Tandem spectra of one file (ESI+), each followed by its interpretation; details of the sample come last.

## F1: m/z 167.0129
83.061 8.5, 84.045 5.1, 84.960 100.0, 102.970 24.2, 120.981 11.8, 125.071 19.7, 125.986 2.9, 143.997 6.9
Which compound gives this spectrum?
Reads as inorganic or metal-containing ion. Confidence 0.80. Eluted at 331 s.

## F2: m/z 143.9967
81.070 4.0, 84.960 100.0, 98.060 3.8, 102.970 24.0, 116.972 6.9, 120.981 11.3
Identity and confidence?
Reads as calcium adduct ion (CaC4H5N2Na+). Confidence 0.80. Eluted at 332 s.

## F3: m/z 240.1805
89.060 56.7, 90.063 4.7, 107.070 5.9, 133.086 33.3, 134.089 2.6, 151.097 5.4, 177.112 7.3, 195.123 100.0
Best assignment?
Likely 3,6,9,12-Tetraoxatetradecan-1-ol, CCOCCOCCOCCOCCO (C10H22O5, [M+NH4]+). Class: Organooxygen compounds. Confidence 0.73. Eluted at 335 s.
Candidates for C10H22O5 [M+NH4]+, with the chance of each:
- 3,6,9,12-Tetraoxatetradecan-1-ol, CCOCCOCCOCCOCCO, p=0.73
- none of these, p=0.27
Peak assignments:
- 195.123 C8H19O5+ (loss of C2H7N)
- 177.112 C8H17O4+ (loss of C2H9NO)
- 151.097 C6H15O4+ (piece *OCCOCCOCCO)
- 107.070 C4H11O3+ (piece *OCCOCCO)
- 89.060 C4H9O2+

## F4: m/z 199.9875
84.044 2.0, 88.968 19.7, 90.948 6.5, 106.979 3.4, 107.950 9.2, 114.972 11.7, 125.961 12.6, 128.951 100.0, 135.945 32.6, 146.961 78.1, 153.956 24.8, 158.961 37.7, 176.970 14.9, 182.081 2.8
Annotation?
Reads as inorganic or metal-containing ion. Confidence 0.80. Eluted at 341 s.

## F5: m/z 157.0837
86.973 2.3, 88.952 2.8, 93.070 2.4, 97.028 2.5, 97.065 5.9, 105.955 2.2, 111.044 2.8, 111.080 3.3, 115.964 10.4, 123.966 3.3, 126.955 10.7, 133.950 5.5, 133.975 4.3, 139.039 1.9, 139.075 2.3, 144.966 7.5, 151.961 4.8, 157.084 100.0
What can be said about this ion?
The ion is C6H14NaO3+. Another ion of the same compound would help confirm this. Eluted at 343 s.

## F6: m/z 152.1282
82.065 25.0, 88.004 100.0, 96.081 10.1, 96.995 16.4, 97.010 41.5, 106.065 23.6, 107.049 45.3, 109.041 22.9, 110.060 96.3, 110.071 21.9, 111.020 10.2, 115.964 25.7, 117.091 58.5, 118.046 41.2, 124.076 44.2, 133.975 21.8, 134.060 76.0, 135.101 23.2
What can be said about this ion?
The ion is C6H18NO3+. A better scan would help confirm this. Eluted at 344 s.

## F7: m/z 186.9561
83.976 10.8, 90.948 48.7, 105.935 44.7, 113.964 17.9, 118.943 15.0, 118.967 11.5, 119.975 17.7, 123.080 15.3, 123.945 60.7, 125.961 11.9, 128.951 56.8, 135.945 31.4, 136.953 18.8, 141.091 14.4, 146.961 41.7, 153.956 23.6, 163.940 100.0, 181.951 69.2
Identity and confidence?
Reads as inorganic or metal-containing ion. Confidence 0.80. Eluted at 346 s.

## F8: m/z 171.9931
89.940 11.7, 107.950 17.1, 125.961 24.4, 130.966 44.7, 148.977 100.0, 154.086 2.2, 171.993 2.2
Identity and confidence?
Reads as inorganic or metal-containing ion. Confidence 0.80. Eluted at 348 s.
